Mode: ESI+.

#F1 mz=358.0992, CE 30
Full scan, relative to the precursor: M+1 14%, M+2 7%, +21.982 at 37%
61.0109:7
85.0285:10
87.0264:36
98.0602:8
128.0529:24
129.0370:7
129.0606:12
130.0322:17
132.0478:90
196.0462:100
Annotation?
[M+H]+ of C12H23NO7S2; a weak lead is CS(=O)CCCCC(=NO)SC1OC(CO)C(O)C(O)C1O or something close to it. Class: Organooxygen compounds. Confidence 0.54. Retention 458 s.
Fragment ions: 61.0109: C2H5S+; 85.0285: C4H5O2+; 87.0264: C4H7S+; 98.0602: C5H8NO+; 128.0529: C6H10NS+; 129.0370: C6H9OS+; 130.0322: C5H8NOS+; 132.0478: C5H10NOS+; 196.0462: C6H14NO2S2+
Possible structures for C12H23NO7S2 [M+H]+ (probability): CS(=O)CCCCC(=NO)SC1OC(CO)C(O)C(O)C1O: 0.40; something else: 0.60

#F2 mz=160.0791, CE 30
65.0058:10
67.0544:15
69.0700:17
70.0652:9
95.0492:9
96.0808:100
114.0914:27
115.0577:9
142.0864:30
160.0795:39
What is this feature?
Ion C7H14NOS+, likely [M+H]+ of C7H13NOS; structure open. Confidence 0.87. The spectrum may be mixed. Retention 461 s.
Fragment ions: 65.0058: CH5OS+; 67.0544: C5H7+; 69.0700: C5H9+; 70.0652: C4H8N+; 95.0492: C6H7O+; 96.0808: C6H10N+; 114.0914: C6H12NO+; 115.0577: C6H11S+; 160.0795: precursor
Possible structures for C7H13NOS [M+H]+ (probability): 6-methylsulfinylhexanenitrile, C[S+]([O-])CCCCCC#N: 0.40; 6-(methylthio)hexanenitrile oxide, CSCCCCCC#[N+][O-]: 0.09; something else: 0.51

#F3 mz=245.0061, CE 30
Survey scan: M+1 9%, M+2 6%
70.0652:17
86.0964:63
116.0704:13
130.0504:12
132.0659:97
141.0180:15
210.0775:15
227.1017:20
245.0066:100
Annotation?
No formula scored well. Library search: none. Retention 466 s.

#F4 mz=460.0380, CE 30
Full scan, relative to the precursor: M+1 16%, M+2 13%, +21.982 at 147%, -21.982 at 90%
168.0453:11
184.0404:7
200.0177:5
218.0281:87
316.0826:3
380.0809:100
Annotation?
Likely Glucoraphanin, C[S+]([O-])CCCCC(=NOS(=O)(=O)O)SC1OC(CO)C(O)C(O)C1O (C12H23NO10S3, [M+Na]+). Confidence 0.82. Retention 458 s.
Fragment ions: 200.0177: C6H11NNaOS2+; 380.0809: C12H23NNaO7S2+
Possible structures for C12H23NO10S3 [M+Na]+ (probability): Glucoraphanin, C[S+]([O-])CCCCC(=NOS(=O)(=O)O)SC1OC(CO)C(O)C(O)C1O: 0.82; something else: 0.18

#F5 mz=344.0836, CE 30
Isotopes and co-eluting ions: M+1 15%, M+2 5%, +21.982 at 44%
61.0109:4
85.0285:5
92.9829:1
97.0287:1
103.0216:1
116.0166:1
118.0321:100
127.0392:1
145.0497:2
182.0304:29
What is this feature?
Tentatively desulfoglucoiberin, C[S+]([O-])CCCC(=NO)SC1OC(CO)C(O)C(O)C1O (C11H21NO7S2, [M+H]+). Class: Organooxygen compounds. Confidence 0.68. Retention 457 s.
Fragment ions: 85.0285: C4H5O2+; 118.0321: C4H8NOS+; 182.0304: C5H12NO2S2+
Possible structures for C11H21NO7S2 [M+H]+ (probability): desulfoglucoiberin, C[S+]([O-])CCCC(=NO)SC1OC(CO)C(O)C(O)C1O: 0.68; something else: 0.32

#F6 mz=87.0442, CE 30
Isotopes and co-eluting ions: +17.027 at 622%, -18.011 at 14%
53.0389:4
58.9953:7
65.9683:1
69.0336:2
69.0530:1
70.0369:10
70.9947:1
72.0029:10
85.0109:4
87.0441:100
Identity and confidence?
Ion C4H7O2+, likely [M+H]+ of C4H6O2; structure open. Retention 457 s.

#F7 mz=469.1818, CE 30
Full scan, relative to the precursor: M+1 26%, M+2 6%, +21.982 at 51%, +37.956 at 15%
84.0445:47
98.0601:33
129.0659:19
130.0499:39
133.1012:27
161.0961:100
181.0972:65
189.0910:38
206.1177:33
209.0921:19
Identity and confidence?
Ion C21H29N2O10+, likely [M+H]+ of C21H28N2O10; structure open. Confidence 0.81. Retention 462 s.
Fragment ions: 84.0445: C4H6NO+; 98.0601: C5H8NO+; 129.0659: C5H9N2O2+; 130.0499: C5H8NO3+; 133.1012: C10H13+; 161.0961: C11H13O+; 181.0972: C9H13N2O2+; 189.0910: C12H13O2+; 206.1177: C12H16NO2+; 209.0921: C10H13N2O3+

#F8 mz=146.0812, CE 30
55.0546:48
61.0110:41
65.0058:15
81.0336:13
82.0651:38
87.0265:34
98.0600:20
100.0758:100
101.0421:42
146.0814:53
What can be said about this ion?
[M+H]+ of C6H11NO3; a weak lead is N-Isobutyrylglycine, CC(C)C(=O)NCC(=O)O or something close to it. Confidence 0.64. The spectrum may be mixed. Retention 464 s.
Fragment ions: 55.0546: C4H7+; 81.0336: C5H5O+; 82.0651: C5H8N+; 98.0600: C5H8NO+; 100.0758: C5H10NO+; 146.0814: precursor
Possible structures for C6H11NO3 [M+H]+ (probability): N-Isobutyrylglycine, CC(C)C(=O)NCC(=O)O: 0.20; O=C(O)C1CCC(O)CN1: 0.04; something else: 0.76

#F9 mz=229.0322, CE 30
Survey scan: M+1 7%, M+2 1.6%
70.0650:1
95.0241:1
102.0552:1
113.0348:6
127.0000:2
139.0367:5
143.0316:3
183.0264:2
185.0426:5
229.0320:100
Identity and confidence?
Ion C7H10NaO7+, likely [M+Na]+ of C7H10O7; structure open. Confidence 0.97. Retention 466 s.
Fragment ions: 127.0000: C3H4NaO4+; 139.0367: C5H8NaO3+; 143.0316: C4H8NaO4+; 183.0264: C6H8NaO5+; 185.0426: C6H10NaO5+; 229.0320: precursor
Possible structures for C7H10O7 [M+Na]+ (probability): O=C(O)CC(=O)OCCC(O)C(=O)O (in silico): 0.13; something else: 0.87

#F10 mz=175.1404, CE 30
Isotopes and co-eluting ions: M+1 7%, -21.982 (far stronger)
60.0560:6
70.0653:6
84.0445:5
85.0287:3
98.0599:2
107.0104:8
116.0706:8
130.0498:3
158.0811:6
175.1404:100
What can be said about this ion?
No formula scored well. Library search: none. Retention 461 s.

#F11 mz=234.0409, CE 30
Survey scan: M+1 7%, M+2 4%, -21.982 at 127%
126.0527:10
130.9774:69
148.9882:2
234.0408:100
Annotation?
Tentative composition C6H13NNaO5S+. Confidence 0.65. Retention 457 s.
Fragment ions: 126.0527: C4H9NNaO2+; 130.9774: C2H4NaO3S+; 234.0408: precursor
Possible structures for C6H13NO5S [M+Na]+ (probability): C[N+](C)(CCS(=O)(=O)O)CC(=O)[O-] (in silico): 0.15; something else: 0.85

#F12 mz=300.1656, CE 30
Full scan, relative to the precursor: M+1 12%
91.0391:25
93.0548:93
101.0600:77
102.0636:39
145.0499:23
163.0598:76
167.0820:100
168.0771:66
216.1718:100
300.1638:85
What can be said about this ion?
Tentative composition C11H26NO8+. This scan alone may not settle the call. Retention 463 s.

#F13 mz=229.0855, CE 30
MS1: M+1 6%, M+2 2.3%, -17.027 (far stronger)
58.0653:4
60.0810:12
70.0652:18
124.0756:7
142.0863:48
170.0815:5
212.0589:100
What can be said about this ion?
Losses from the precursor: NH3 to 212.0589. By mass alone: 124.0756 C7H10NO+, 70.0652 C4H8N+, 60.0810 C3H10N+. Commonly read as 70.0652 (proline immonium), though other structures fit. Formula candidates: C8H14N4O2P+ (score 0.11, explains 93%). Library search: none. Retention 459 s.

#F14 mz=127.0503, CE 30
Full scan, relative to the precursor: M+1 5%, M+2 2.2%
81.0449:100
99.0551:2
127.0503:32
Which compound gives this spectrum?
Likely 4-imidazoleacetic acid, O=C(O)Cc1cnc[nH]1 (C5H6N2O2, [M+H]+). Class: Azoles. Confidence 0.79. Retention 466 s.
Fragment ions: 81.0449: C4H5N2+; 127.0503: precursor
Possible structures for C5H6N2O2 [M+H]+ (probability): 4-imidazoleacetic acid, O=C(O)Cc1cnc[nH]1: 0.79; something else: 0.21

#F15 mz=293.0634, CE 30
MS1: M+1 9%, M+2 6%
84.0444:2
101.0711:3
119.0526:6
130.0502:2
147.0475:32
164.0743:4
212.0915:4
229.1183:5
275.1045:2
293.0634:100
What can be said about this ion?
The ion is C9H18KO8+. This ion alone may not settle the call. Retention 462 s.

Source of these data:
Sample origin: Arabidopsis thaliana
Mass spectrometer: Thermo Q Exactive HF hybrid Orbitrap
Material: plant tissue
Method: HILIC amide, positive mode
Dataset: Arabidopsis Nit1 knockout metabolomics
Repository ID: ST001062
